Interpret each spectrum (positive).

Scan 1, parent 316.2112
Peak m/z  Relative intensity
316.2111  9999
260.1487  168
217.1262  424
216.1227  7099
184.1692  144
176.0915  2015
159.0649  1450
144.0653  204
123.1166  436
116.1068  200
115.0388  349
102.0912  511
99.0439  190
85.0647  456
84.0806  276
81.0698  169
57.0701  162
Tentatively COC(=O)CCC(=O)OCCN1C(C)(C)CC(O)CC1(C)C (C16H29NO5, [M+H]+). Estimated probability 0.66. Observed at 71 s.
Ranked candidates for C16H29NO5 [M+H]+: COC(=O)CCC(=O)OCCN1C(C)(C)CC(O)CC1(C)C (0.66) | C=C(CC(=O)OC)OOCCN1C(C)(C)CC(O)CC1(C)C (0.06) | COC(=O)CCC(=O)OCCN1C(C)(C)CCC(O)C1(C)C (0.03) | other (0.25)

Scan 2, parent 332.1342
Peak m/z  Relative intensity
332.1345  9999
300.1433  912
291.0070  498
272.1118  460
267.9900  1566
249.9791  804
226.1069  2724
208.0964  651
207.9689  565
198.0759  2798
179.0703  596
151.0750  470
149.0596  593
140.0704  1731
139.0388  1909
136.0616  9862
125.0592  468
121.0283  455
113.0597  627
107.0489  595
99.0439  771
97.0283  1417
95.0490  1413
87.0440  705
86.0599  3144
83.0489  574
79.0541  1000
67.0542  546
Small ions: 140.0704 C7H10NO2+, 139.0388 C7H7O3+, 136.0616 C5H6N5+, 99.0439 C5H7O2+, 97.0283 C5H5O2+, 95.0490 C6H7O+, 86.0599 C4H8NO+, 79.0541 C6H7+. Observed at 76 s.

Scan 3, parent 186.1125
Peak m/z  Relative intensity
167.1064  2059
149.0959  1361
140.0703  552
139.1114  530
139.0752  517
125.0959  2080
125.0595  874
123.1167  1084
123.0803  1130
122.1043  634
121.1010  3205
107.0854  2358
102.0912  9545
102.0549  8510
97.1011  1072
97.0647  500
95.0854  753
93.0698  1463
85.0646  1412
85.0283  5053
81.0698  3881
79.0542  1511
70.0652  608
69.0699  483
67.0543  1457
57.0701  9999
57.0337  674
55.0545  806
Precursor loses C5H7NO3 to 57.0701. Likely formula C9H15NO3 ([M+H]+, ion C9H16NO3+). Estimated probability 0.82. Observed at 86 s.
Ranked candidates for C9H15NO3 [M+H]+: CC(=O)CC(=O)NC(=O)CC(C)C (in silico) (0.07) | 2-methyl-N-(3-oxobutanoyl)butanamide, CCC(C)C(=O)NC(=O)CC(C)=O (0.06) | N-(3-oxobutanoyl)pentanamide, CCCCC(=O)NC(=O)CC(C)=O (0.04) | other (0.83)

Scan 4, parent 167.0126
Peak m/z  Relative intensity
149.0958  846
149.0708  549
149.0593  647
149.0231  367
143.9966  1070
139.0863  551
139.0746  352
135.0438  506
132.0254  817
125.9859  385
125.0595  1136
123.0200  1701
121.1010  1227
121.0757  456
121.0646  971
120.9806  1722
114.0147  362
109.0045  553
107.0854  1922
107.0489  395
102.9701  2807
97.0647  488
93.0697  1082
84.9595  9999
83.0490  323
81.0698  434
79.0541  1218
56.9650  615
Probably not a sample metabolite as such: calcium adduct ion, CaC5H7N2O2+. This scan alone may not settle the call. Estimated probability 0.87. Observed at 85 s.

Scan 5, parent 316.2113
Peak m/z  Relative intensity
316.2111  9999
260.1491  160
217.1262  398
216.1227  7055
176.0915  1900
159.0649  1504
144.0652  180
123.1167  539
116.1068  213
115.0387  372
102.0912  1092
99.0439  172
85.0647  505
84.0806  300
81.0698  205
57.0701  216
Tentatively COC(=O)CCC(=O)OCCN1C(C)(C)CC(O)CC1(C)C (C16H29NO5, [M+H]+). Estimated probability 0.66. Observed at 82 s.
Ranked candidates for C16H29NO5 [M+H]+: COC(=O)CCC(=O)OCCN1C(C)(C)CC(O)CC1(C)C (0.66) | C=C(CC(=O)OC)OOCCN1C(C)(C)CC(O)CC1(C)C (0.06) | COC(=O)CCC(=O)OCCN1C(C)(C)CCC(O)C1(C)C (0.03) | other (0.25)

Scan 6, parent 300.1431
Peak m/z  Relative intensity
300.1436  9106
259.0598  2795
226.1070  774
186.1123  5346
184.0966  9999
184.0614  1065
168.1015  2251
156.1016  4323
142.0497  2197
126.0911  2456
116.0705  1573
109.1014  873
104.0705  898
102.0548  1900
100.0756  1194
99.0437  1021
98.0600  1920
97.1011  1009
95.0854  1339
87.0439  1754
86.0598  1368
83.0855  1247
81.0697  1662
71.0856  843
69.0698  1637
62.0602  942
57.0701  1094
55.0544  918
Precursor loses C5H8O4 to 168.1015. Tentative composition C14H22NO6+. This scan alone may not settle the call. Estimated probability 0.79. Observed at 70 s.

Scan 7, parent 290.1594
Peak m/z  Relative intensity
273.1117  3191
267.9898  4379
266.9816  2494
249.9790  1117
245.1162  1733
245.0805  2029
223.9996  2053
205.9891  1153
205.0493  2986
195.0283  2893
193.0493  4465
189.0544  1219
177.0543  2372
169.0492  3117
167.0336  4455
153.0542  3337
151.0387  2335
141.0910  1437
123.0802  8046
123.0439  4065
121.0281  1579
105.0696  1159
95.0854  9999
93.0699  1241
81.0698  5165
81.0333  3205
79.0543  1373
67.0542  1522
Tentative composition C13H24NO6+. Estimated probability 0.63. Observed at 76 s.

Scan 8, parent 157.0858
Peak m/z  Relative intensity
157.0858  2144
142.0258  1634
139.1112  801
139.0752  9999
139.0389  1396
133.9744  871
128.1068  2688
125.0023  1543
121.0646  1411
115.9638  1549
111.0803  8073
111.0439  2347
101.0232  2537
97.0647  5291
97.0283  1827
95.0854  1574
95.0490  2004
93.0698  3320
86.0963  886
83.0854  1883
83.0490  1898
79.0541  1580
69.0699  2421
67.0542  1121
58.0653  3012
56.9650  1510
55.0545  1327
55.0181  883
Precursor loses H2O to 139.0752, CH2O2 to 111.0803, C2H4O2 to 97.0647, CH2O2 + H2O to 93.0698. Fragments: 139.0752 C8H11O2+, 111.0803 C7H11O+, 97.0647 C6H9O+, 93.0698 C7H9+. Likely formula C8H12O3 ([M+H]+, ion C8H13O3+). Estimated probability 0.86. Observed at 69 s.

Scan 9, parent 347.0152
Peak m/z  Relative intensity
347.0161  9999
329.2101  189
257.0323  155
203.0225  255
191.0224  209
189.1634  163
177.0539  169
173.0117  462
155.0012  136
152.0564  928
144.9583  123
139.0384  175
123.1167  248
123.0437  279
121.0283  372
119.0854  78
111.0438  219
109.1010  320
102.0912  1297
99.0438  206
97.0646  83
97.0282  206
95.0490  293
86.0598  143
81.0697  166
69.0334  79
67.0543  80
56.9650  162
Small ions: 123.1167 C9H15+, 123.0437 C7H7O2+, 111.0438 C6H7O2+, 109.1010 C8H13+, 102.0912 C5H12NO+, 99.0438 C5H7O2+, 97.0282 C5H5O2+, 95.0490 C6H7O+. Observed at 68 s.

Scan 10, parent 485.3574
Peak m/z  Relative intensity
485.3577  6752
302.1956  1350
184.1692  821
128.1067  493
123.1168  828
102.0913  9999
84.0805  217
Likely CC1(C)CC(OC(=O)CCC(=O)OC2CC(C)(C)N(CCO)C(C)(C)C2)CC(C)(C)N1CCO (C26H48N2O6, [M+H]+). Likely class: Piperidines. Estimated probability 0.72. Observed at 79 s.
Ranked candidates for C26H48N2O6 [M+H]+: CC1(C)CC(OC(=O)CCC(=O)OC2CC(C)(C)N(CCO)C(C)(C)C2)CC(C)(C)N1CCO (0.72) | CCON1C(C)(C)CC(OC(=O)CCC(=O)OC2CC(C)(C)N(OCC)C(C)(C)C2)CC1(C)C (0.04) | other (0.24)

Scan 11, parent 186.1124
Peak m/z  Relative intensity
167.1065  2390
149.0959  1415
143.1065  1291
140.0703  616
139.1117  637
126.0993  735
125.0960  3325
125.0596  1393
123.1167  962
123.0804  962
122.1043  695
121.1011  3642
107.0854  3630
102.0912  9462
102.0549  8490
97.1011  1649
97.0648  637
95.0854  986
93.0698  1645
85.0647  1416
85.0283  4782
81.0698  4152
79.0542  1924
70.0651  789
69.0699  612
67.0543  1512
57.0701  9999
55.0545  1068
Precursor loses HNCO to 143.1065, C5H7NO3 to 57.0701. Likely formula C9H15NO3 ([M+H]+, ion C9H16NO3+). Estimated probability 0.81. Observed at 75 s.
Ranked candidates for C9H15NO3 [M+H]+: CC(=O)CC(=O)NC(=O)CC(C)C (in silico) (0.07) | 2-methyl-N-(3-oxobutanoyl)butanamide, CCC(C)C(=O)NC(=O)CC(C)=O (0.06) | N-(3-oxobutanoyl)pentanamide, CCCCC(=O)NC(=O)CC(C)=O (0.04) | other (0.83)

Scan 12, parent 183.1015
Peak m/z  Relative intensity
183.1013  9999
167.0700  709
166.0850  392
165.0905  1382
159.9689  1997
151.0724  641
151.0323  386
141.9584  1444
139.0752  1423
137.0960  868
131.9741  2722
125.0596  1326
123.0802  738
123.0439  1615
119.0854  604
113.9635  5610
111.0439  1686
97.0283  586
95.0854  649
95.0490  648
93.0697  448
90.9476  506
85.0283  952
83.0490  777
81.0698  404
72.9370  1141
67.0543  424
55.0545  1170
Precursor loses H2O to 165.0905, CH2O2 to 137.0960, C2H4O2 to 123.0802, CH2O2 + H2O to 119.0854. Fragment formulas: 139.0752 C8H11O2+, 123.0439 C7H7O2+, 111.0439 C6H7O2+. Tentative composition C10H15O3+. Estimated probability 0.85. Observed at 79 s.

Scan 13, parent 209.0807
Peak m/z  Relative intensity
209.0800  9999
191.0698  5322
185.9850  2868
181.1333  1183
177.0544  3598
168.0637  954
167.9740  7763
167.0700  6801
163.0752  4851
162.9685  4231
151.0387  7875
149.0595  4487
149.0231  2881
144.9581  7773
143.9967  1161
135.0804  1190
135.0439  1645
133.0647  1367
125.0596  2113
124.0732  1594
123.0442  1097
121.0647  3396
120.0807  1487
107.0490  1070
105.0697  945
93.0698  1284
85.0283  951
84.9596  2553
Precursor loses H2O to 191.0698, C2H2O to 167.0700, CH2O2 to 163.0752, C2H4O2 to 149.0595. Small ions: 135.0804 C9H11O+, 125.0596 C7H9O2+, 123.0442 C7H7O2+, 121.0647 C8H9O+, 107.0490 C7H7O+, 105.0697 C8H9+, 93.0698 C7H9+, 85.0283 C4H5O2+. Observed at 76 s.

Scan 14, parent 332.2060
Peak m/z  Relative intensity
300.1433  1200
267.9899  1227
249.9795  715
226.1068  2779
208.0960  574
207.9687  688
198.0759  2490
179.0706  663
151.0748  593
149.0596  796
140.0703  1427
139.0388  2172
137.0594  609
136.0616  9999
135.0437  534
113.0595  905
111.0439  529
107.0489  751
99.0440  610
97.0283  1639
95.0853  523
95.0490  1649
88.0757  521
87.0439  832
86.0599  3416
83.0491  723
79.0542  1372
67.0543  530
Tentative composition C16H30NO6+. This scan alone may not settle the call. Observed at 75 s.

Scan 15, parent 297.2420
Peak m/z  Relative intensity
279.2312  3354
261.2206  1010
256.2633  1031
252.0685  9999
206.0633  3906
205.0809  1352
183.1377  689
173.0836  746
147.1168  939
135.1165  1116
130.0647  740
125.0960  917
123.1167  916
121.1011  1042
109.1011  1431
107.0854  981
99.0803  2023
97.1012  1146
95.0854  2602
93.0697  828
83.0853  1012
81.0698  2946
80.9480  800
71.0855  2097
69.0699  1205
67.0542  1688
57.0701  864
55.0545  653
Precursor loses H2O to 279.2312, 2 H2O to 261.2206. Composition C18H33O3+; not identified further. Estimated probability 1.00. Observed at 83 s.

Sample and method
Species: Alternaria
Mass spectrometer: Q Exactive
Extract: ethyl acetate
Material: fungal culture extract
Method: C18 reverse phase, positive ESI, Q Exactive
Time: 3 weeks
Dataset: Chemical and Genetic Fungal Diversity
Accession: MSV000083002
